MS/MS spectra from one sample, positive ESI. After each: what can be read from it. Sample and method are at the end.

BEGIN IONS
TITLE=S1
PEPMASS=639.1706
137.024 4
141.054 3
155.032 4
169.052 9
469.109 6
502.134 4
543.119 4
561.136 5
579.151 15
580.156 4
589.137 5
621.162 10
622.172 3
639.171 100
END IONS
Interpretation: Ion formula C32H31O14+; adduct and structure open. Elutes at 5.0 min.

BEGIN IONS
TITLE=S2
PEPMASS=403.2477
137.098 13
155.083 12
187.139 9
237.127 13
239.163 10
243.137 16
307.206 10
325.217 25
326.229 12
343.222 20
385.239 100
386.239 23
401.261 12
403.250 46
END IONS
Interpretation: Ion formula C24H35O5+; adduct and structure open. Elutes at 5.1 min.

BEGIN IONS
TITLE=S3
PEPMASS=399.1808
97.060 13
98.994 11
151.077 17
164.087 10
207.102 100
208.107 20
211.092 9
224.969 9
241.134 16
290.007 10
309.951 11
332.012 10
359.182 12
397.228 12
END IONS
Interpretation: Tentative composition C23H27O6+. Elutes at 5.5 min.
